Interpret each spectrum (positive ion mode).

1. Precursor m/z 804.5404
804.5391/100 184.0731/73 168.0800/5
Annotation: Tentative composition C42H79NO11P+. Another ion of the same compound would help confirm this. RT 7.3 min.
Fragment ions: 168.0800 = C12H10N+ | 804.5391 = precursor

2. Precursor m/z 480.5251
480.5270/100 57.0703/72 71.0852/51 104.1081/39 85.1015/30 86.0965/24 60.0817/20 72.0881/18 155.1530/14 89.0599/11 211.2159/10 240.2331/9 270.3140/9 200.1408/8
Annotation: Fragments with one fitting formula: 89.0599 C4H9O2+, 86.0965 C5H12N+, 85.1015 C6H13+, 71.0852 C5H11+, 57.0703 C4H9+. Commonly read as 89.0599 (polyethylene glycol unit), though other structures fit. Formula: undetermined. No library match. RT 7.8 min.

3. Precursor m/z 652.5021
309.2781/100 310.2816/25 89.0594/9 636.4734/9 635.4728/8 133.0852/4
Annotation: [M+NH4]+ of C34H66O10; a weak lead is CCCCCCCCC=CCCCCCCCC(=O)OCCOCCOCCOCCOCCOCCOCCOCCO or something close to it. Class: Fatty Acyls. RT 7.3 min.
Fragment ions: 309.2781 = C20H37O2+ | 635.4728 = C34H67O10+
Chance of each structure for C34H66O10 [M+NH4]+: 60% CCCCCCCCC=CCCCCCCCC(=O)OCCOCCOCCOCCOCCOCCOCCOCCO | 40% something else

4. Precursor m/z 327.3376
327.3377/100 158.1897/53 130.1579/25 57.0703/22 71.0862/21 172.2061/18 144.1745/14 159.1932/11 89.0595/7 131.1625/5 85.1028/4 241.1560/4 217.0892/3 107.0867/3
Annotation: Ion C20H43N2O+, likely [M+H]+ of C20H42N2O; structure open. Class: Organic carbonic acids and derivatives. This scan alone may not settle the call. RT 7.3 min.
Fragment ions: 57.0703 = C4H9+ | 71.0862 = C5H11+ | 144.1745 = C9H22N+ | 158.1897 = C10H24N+ | 172.2061 = C11H26N+ | 327.3377 = precursor
Chance of each structure for C20H42N2O [M+H]+: 45% 1-dodecyl-3-heptylurea, CCCCCCCCCCCCNC(=O)NCCCCCCC | 55% something else

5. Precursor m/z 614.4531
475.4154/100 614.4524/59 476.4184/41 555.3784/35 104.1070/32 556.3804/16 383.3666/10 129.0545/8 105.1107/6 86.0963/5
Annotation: A weak lead: LPC O-24:1, C32H66NO6P, [M+Na]+. RT 8.0 min.
Fragment ions: 86.0963 = C5H12N+ | 104.1070 = C5H14NO+ | 129.0545 = C6H9O3+ | 475.4154 = C31H55O3+ | 555.3784 = C29H57NaO6P+ | 614.4524 = precursor

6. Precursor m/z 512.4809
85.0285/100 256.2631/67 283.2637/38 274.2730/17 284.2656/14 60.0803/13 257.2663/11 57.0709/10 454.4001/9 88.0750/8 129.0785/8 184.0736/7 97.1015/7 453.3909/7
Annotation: Fragments with one fitting formula: 97.1015 C7H13+, 88.0750 C4H10NO+, 85.0285 C4H5O2+, 60.0803 C3H10N+. Commonly read as 85.0285 (the acylcarnitine marker), though other structures fit. Formula: undetermined. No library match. RT 7.3 min.

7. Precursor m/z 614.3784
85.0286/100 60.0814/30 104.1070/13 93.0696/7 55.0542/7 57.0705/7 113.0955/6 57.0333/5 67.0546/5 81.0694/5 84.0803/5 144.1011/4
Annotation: Fragments with one fitting formula: 104.1070 C5H14NO+, 93.0696 C7H9+, 85.0286 C4H5O2+, 67.0546 C5H7+, 60.0814 C3H10N+, 57.0705 C4H9+, 57.0333 C3H5O+, 55.0542 C4H7+. Commonly read as 85.0286 (the acylcarnitine marker), though other structures fit. Formula: undetermined. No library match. RT 7.2 min.

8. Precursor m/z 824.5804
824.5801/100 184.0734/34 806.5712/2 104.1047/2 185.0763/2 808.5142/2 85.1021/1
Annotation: A weak lead: PC 38:5;O, C46H82NO9P, [M+H]+. RT 7.1 min.
Fragment ions: 85.1021 = C6H13+ | 806.5712 = C46H81NO8P+ | 824.5801 = precursor

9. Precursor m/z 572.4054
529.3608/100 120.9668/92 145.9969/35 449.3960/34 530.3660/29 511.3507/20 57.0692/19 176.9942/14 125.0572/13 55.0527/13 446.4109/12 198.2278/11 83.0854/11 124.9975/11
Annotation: Tentative composition C29H60NNaO6P+. RT 7.6 min.
Fragment ions: 57.0692 = C4H9+ | 83.0854 = C6H11+ | 125.0572 = C5H10NaO2+ | 145.9969 = C2H6NNaO3P+ | 449.3960 = C27H54NaO3+ | 511.3507 = C27H53NaO5P+ | 529.3608 = C27H55NaO6P+

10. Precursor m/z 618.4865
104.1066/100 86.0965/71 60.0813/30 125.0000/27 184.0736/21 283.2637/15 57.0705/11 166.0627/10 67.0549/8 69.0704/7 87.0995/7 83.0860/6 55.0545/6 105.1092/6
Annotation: A weak lead: LPC O-26:2, C34H68NO6P, [M+H]+. RT 8.4 min.
Fragment ions: 55.0545 = C4H7+ | 57.0705 = C4H9+ | 60.0813 = C3H10N+ | 67.0549 = C5H7+ | 69.0704 = C5H9+ | 83.0860 = C6H11+ | 86.0965 = C5H12N+ | 104.1066 = C5H14NO+ | 125.0000 = C2H6O4P+ | 166.0627 = C5H13NO3P+ | 283.2637 = C18H35O2+

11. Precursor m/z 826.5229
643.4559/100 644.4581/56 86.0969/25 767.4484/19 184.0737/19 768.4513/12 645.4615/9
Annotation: Ion C42H78NNaO11P+, likely [M+Na]+ of C42H78NO11P; structure open. Class: Glycerophospholipids. RT 7.4 min.
Fragment ions: 86.0969 = C5H12N+ | 767.4484 = C39H69NaO11P+ | 768.4513 = C39H70NaO11P+•
Chance of each structure for C42H78NO11P [M+Na]+: 15% CCCCCCCCCCCCCCCC(=O)OCC(COP(=O)([O-])OCC[N+](C)(C)C)OC(=O)CC=CCC1C(O)CC(O)C1C=CC(O)CCCCC | 5% CCCCCCCCCCCCCCCC(=O)OC(COC(=O)CC=CCC1C(O)CC(O)C1C=CC(O)CCCCC)COP(=O)([O-])OCC[N+](C)(C)C | 80% something else

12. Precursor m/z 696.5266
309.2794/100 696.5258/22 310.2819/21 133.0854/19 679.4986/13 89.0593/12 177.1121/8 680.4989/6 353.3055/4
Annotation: [M+NH4]+ of C36H70O11; a weak lead is CCCCCCCCC=CCCCCCCCC(=O)OCCOCCOCCOCCOCCOCCOCCOCCOCCO or something close to it. Class: Fatty Acyls. RT 7.2 min.
Fragment ions: 89.0593 = C4H9O2+ | 133.0854 = C6H13O3+ | 177.1121 = C8H17O4+ | 309.2794 = C20H37O2+ | 353.3055 = C22H41O3+ | 679.4986 = C36H71O11+ | 696.5258 = precursor
Chance of each structure for C36H70O11 [M+NH4]+: 62% CCCCCCCCC=CCCCCCCCC(=O)OCCOCCOCCOCCOCCOCCOCCOCCOCCO | 38% something else

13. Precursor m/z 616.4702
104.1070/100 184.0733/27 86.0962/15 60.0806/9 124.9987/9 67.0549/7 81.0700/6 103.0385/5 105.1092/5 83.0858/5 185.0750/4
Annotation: A weak lead: LPC 26:1, C34H68NO7P, [M+H-H2O]+. RT 7.3 min.
Fragment ions: 60.0806 = C3H10N+ | 67.0549 = C5H7+ | 81.0700 = C6H9+ | 83.0858 = C6H11+ | 86.0962 = C5H12N+ | 103.0385 = C4H7O3+ | 104.1070 = C5H14NO+

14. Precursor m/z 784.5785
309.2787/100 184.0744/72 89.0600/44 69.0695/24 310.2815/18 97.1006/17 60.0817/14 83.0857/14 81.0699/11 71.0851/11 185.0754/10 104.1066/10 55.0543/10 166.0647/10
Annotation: Fragments with one fitting formula: 104.1066 C5H14NO+, 97.1006 C7H13+, 89.0600 C4H9O2+, 83.0857 C6H11+, 81.0699 C6H9+, 71.0851 C5H11+, 69.0695 C5H9+, 55.0543 C4H7+. Commonly read as 89.0600 (polyethylene glycol unit), though other structures fit. Formula: undetermined. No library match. RT 7.1 min.

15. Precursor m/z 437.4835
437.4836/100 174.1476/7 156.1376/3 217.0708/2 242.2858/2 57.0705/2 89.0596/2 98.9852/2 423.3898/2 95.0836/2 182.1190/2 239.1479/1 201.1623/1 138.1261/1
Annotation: Fragments with one fitting formula: 89.0596 C4H9O2+, 57.0705 C4H9+. Commonly read as 89.0596 (polyethylene glycol unit), though other structures fit. Formula: undetermined. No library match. RT 7.5 min.

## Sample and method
Sample origin: Tunicata
Mass spectrometer: 6545 Q-TOF LC/MS
Preparation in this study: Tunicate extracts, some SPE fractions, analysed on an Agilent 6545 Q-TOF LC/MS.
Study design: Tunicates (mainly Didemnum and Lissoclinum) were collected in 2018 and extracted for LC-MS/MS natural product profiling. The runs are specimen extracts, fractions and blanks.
Method: Agilent 6545 Q-TOF LC/MS
Material: tunicate
Title: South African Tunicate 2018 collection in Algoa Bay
